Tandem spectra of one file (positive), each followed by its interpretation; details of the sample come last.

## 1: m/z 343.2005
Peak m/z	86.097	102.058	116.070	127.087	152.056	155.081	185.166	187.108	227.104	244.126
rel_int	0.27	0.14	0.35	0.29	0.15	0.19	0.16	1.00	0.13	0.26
ion	C5H12N+	-	C5H10NO2+	C6H11N2O+	-	C7H11N2O2+	C10H21N2O+	C8H15N2O3+	-	C19H16+•
-> Best ion formula, uncertain: C20H27N2O3+. A better scan would help confirm this. Estimated probability 0.70. Retention 79 s.

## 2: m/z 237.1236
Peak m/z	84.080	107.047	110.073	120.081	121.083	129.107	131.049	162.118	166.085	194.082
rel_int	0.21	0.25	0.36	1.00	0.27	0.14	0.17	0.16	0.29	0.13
ion	C5H10N+	-	-	C8H10N+	-	-	C9H7O+	-	-	C10H12NO3+
-> Ion C12H17N2O3+, likely [M+H]+ of C12H16N2O3; structure open. Estimated probability 0.82. Retention 116 s.
Ranked candidates for C12H16N2O3 [M+H]+: 22% Ala-phe, CC(N)C(=O)NC(Cc1ccccc1)C(=O)O | 22% beta-Ala-Phe, NCCC(=O)NC(Cc1ccccc1)C(=O)O | 56% something else

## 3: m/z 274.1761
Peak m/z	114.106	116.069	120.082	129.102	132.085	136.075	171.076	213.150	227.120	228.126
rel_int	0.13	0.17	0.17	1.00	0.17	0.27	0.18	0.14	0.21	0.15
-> Best ion formula, uncertain: C12H24N3O4+. A better scan would help confirm this. Retention 112 s.

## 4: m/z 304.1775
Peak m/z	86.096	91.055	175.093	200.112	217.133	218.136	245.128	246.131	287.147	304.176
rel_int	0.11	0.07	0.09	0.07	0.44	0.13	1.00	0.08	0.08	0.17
ion	C5H12N+	C7H7+	-	-	-	-	C14H17N2O2+	-	-	precursor
-> Likely N=C(N)NCCCC1NC(=O)C(Cc2ccccc2)NC1=O or a close isomer (C15H21N5O2, [M+H]+). Estimated probability 0.73. Retention 117 s.
Ranked candidates for C15H21N5O2 [M+H]+: 73% N=C(N)NCCCC1NC(=O)C(Cc2ccccc2)NC1=O | 27% something else

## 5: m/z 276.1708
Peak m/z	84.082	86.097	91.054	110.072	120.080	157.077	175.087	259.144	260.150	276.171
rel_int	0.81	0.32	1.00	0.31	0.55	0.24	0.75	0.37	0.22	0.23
ion	-	C5H12N+	C7H7+	C5H8N3+	C8H10N+	C10H9N2+	C10H11N2O+	C15H19N2O2+	-	precursor
-> Ion C15H22N3O2+, likely [M+H]+ of C15H21N3O2; structure open. Estimated probability 0.71. Retention 83 s.

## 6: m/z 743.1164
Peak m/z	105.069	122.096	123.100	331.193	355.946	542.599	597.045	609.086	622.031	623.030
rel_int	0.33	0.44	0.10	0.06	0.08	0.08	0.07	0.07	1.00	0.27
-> By mass alone: 122.096 C8H12N+, 105.069 C8H9+. Retention 85 s.

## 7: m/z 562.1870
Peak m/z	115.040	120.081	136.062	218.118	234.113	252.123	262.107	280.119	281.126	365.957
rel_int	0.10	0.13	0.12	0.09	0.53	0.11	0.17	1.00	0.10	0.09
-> By mass alone: 120.081 C8H10N+, 115.040 C5H7O3+. Retention 91 s.

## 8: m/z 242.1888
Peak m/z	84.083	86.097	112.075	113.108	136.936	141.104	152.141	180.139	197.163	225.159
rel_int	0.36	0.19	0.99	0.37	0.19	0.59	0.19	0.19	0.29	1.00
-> By mass alone: 113.108 C6H13N2+, 86.097 C5H12N+. Retention 106 s.

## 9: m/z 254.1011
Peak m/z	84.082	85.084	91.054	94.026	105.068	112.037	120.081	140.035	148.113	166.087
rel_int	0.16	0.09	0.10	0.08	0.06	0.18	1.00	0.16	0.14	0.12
ion	-	-	C7H7+	-	-	-	C8H10N+	C6H6NO3+	-	C9H12NO2+
-> Best ion formula, uncertain: C12H16NO5+. A better scan would help confirm this. Estimated probability 0.78. Retention 106 s.

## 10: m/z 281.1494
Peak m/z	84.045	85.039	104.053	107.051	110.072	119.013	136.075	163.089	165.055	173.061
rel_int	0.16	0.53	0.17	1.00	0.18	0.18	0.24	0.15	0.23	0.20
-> The ion is C14H21N2O4+. A better scan would help confirm this. Retention 81 s.

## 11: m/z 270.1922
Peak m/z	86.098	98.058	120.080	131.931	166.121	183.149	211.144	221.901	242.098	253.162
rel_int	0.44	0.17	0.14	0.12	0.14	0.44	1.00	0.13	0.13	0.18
ion	-	-	C8H10N+	-	-	C10H19N2O+	C11H19N2O2+	-	-	-
-> Best ion formula, uncertain: C12H24N5O2+. Estimated probability 0.58. Retention 99 s.
Ranked candidates for C12H23N5O2 [M+H]+: 39% cyclo(L-Leu-Arg), CC(C)CC1NC(=O)C(CCCNC(=N)N)NC1=O | 3% CCC(C)C1NC(=O)C(CCCNC(=N)N)NC1=O (in silico) | 58% something else

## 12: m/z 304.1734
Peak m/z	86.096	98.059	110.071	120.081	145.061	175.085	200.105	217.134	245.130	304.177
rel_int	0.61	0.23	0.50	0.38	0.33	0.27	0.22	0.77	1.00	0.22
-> By mass alone: 120.081 C8H10N+, 110.071 C5H8N3+, 86.096 C5H12N+. Retention 115 s.

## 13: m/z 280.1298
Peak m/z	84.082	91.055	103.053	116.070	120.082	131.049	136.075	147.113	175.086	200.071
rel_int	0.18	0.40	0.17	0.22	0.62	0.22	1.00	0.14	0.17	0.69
ion	-	-	-	-	C8H10N+	C9H7O+	C8H10NO+	-	C10H11N2O+	C12H10NO2+
-> [M+H]+ of C13H17N3O4; a weak lead is asparaginyl-phenylalanine, NC(=O)CC(N)C(=O)NC(Cc1ccccc1)C(=O)O or something close to it. A better scan would help confirm this. Estimated probability 0.69. Retention 105 s.
Ranked candidates for C13H17N3O4 [M+H]+: 25% asparaginyl-phenylalanine, NC(=O)CC(N)C(=O)NC(Cc1ccccc1)C(=O)O | 8% NC(=O)C(Cc1ccccc1)NC(=O)C(N)CC(=O)O | 3% Phe-Asn, NC(=O)CC(NC(=O)C(N)Cc1ccccc1)C(=O)O | 64% something else

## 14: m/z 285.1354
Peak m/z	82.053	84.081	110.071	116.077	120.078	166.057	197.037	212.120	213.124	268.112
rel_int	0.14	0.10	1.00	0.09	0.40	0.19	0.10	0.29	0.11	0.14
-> Best ion formula, uncertain: C15H17N4O2+. A better scan would help confirm this. Retention 112 s.

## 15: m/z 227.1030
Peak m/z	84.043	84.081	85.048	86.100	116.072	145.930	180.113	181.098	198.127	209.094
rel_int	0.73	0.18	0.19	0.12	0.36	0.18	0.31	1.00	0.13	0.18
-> The ion is C10H15N2O4+. Retention 85 s.

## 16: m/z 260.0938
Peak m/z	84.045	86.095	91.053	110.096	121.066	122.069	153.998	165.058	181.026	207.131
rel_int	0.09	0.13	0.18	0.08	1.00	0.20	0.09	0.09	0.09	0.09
ion	C4H6NO+	-	-	C7H12N+	C8H9O+	-	-	C6H13O3S+	-	-
-> The ion is C11H18NO4S+. A better scan would help confirm this. Estimated probability 0.91. Retention 113 s.

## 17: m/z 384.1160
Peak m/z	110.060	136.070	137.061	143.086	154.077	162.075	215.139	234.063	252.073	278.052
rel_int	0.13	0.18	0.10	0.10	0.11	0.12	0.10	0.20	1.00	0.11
ion	C6H8NO+	-	-	C11H11+	-	-	-	C9H8N5O3+	C9H10N5O4+	C10H8N5O5+
-> [M+H]+ of C14H17N5O8; a weak lead is S-N6-succinyladenosine, O=C(O)CC(Nc1ncnc2c1ncn2C1OC(CO)C(O)C1O)C(=O)O or something close to it. Estimated probability 0.58. Retention 105 s.
Ranked candidates for C14H17N5O8 [M+H]+: 45% S-N6-succinyladenosine, O=C(O)CC(Nc1ncnc2c1ncn2C1OC(CO)C(O)C1O)C(=O)O | 8% Nc1nc2c(c(=O)[nH]1)n(CC=CC(=O)O)c(=O)n2C1OC(CO)C(O)C1O | 47% something else

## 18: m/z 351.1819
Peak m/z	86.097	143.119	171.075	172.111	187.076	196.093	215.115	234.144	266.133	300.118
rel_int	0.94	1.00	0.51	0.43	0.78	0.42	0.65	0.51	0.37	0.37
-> Best ion formula, uncertain: C19H28ClN2O2+. A better scan would help confirm this. Much of the strong signal is not assigned to this ion. Retention 101 s.

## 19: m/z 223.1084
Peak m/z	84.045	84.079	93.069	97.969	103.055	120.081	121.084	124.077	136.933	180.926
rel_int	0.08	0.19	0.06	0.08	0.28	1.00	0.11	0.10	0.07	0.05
ion	C4H6NO+	-	C7H9+	-	C8H7+	C8H10N+	-	-	-	-
-> Ion C11H15N2O3+, likely [M+H]+ of C11H14N2O3; structure open. Estimated probability 0.86. Retention 80 s.

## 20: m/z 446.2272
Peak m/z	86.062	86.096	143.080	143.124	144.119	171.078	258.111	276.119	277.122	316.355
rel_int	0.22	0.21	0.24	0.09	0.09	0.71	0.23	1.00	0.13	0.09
ion	-	-	-	-	-	C7H11N2O3+	C12H18O6+•	C10H18N3O6+	-	-
-> Ion C18H32N5O8+, likely [M+H]+ of C18H31N5O8; structure open. A better scan would help confirm this. Estimated probability 0.71. Retention 98 s.

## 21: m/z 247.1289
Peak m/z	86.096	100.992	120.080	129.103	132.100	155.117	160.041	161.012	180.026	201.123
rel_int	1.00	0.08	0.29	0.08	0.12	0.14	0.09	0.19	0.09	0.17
ion	C5H12N+	-	C8H10N+	C6H13N2O+	-	-	-	-	-	C9H17N2O3+
-> Best ion formula, uncertain: C10H19N2O5+. Estimated probability 0.79. Retention 93 s.
Ranked candidates for C10H18N2O5 [M+H]+: 5% Ile-Asp, CCC(C)C(N)C(=O)NC(CC(=O)O)C(=O)O | 5% beta-Aspartylleucine, CC(C)CC(NC(=O)CC(N)C(=O)O)C(=O)O | 4% Leu-Asp, CC(C)CC(N)C(=O)NC(CC(=O)O)C(=O)O | 86% something else

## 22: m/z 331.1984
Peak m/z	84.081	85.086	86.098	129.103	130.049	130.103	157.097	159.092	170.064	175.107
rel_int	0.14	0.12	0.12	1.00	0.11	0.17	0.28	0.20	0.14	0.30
ion	C5H10N+	-	-	C6H13N2O+	-	-	C7H13N2O2+	C10H11N2+	-	C7H15N2O3+
-> Best ion formula, uncertain: C14H27N4O5+. A better scan would help confirm this. Estimated probability 0.78. Retention 92 s.
Ranked candidates for C14H26N4O5 [M+H]+: 11% Leu-Gln-Ala, CC(C)CC(N)C(=O)NC(CCC(N)=O)C(=O)NC(C)C(=O)O | 5% Ile-Gln-Ala, CCC(C)C(N)C(=O)NC(CCC(N)=O)C(=O)NC(C)C(=O)O | 3% Ala-Gln-Ile, CCC(C)C(NC(=O)C(CCC(N)=O)NC(=O)C(C)N)C(=O)O | 81% something else

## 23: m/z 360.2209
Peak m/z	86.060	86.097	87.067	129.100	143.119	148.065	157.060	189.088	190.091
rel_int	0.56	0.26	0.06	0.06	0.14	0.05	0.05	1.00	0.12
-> By mass alone: 143.119 C7H15N2O+, 86.097 C5H12N+, 86.060 C4H8NO+. Retention 91 s.

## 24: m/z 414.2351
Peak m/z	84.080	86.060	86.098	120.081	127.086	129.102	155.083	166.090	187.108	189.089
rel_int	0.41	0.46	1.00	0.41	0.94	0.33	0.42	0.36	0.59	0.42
ion	C5H10N+	C4H8NO+	C5H12N+	C8H10N+	C6H11N2O+	C6H13N2O+	C7H11N2O2+	-	C8H15N2O3+	C10H11N3O+•
-> Best ion formula, uncertain: C18H32N5O6+. Estimated probability 0.53. Retention 103 s.

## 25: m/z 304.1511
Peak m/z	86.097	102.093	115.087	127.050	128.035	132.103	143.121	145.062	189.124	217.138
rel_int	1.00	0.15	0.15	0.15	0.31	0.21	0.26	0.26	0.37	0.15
ion	C5H12N+	-	C5H11N2O+	C5H7N2O2+	C5H6NO3+	C6H14NO2+	-	-	C8H17N2O3+	-
-> Best ion formula, uncertain: C12H22N3O6+. Estimated probability 0.77. Retention 112 s.
Ranked candidates for C12H21N3O6 [M+H]+: 14% Asp-Gly-Ile, CCC(C)C(NC(=O)CNC(=O)C(N)CC(=O)O)C(=O)O | 12% Asp-Gly-Leu, CC(C)CC(NC(=O)CNC(=O)C(N)CC(=O)O)C(=O)O | 8% Gly-Asp-Ile, CCC(C)C(NC(=O)C(CC(=O)O)NC(=O)CN)C(=O)O | 6% Leu-Gly-Asp, CC(C)CC(N)C(=O)NCC(=O)NC(CC(=O)O)C(=O)O | 5% Asp-Leu-Gly, CC(C)CC(NC(=O)C(N)CC(=O)O)C(=O)NCC(=O)O | 55% something else

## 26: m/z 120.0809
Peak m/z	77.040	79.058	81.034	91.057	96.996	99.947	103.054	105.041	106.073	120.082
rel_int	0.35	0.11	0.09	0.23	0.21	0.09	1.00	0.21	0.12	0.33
ion	C6H5+	-	-	-	-	-	C8H7+	-	-	precursor
-> The ion is C8H10N+. A better scan would help confirm this. Estimated probability 0.98. Retention 111 s.

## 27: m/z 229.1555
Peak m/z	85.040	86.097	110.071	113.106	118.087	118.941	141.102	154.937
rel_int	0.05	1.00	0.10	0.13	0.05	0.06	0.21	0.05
ion	C3H5N2O+	C5H12N+	-	-	C5H12NO2+	-	C7H13N2O+	-
-> Ion C11H21N2O3+, likely [M+H]+ of C11H20N2O3; structure open. A better scan would help confirm this. Estimated probability 0.75. Retention 97 s.

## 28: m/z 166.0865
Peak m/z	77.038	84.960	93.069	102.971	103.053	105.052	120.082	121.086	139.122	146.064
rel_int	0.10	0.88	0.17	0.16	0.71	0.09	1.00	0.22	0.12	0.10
ion	-	-	-	-	C8H7+	-	C8H10N+ phenylalanine immonium	-	-	-
-> [M+H]+ of C9H11NO2, probably Phenylalanine, NC(Cc1ccccc1)C(=O)O. A better scan would help confirm this. Estimated probability 0.83. Retention 110 s.
Ranked candidates for C9H11NO2 [M+H]+: 83% Phenylalanine, NC(Cc1ccccc1)C(=O)O | 17% something else

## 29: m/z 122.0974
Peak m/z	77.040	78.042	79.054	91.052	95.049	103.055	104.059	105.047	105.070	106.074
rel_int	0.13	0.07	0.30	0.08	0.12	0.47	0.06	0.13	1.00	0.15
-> Mass differences fit NH3 to 105.070, C2H7N to 77.040. By mass alone: 105.070 C8H9+, 79.054 C6H7+. Retention 82 s.

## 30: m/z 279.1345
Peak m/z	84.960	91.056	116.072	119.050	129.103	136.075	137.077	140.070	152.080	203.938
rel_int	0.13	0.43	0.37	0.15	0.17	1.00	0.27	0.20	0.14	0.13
ion	-	-	-	C8H7O+	C6H13N2O+	C8H10NO+	-	C7H10NO2+	-	-
-> Ion C14H19N2O4+, likely [M+H]+ of C14H18N2O4; structure open. Estimated probability 0.70. Retention 98 s.

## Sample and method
Sample origin: Gardnerella vaginalis
Mass spectrometer: maXis
Preparation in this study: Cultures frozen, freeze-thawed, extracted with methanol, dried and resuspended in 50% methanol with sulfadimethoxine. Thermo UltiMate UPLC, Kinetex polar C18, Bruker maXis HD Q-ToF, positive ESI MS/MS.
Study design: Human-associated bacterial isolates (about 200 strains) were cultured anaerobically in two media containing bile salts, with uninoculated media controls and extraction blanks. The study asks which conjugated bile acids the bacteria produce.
Time: 72 h anaerobic incubation
Method: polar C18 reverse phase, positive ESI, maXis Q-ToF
Medium: fecal culture medium with bile salts
Strain: Gardnerella vaginalis JCP7659
Extract: methanol
Material: bacterial culture
Study: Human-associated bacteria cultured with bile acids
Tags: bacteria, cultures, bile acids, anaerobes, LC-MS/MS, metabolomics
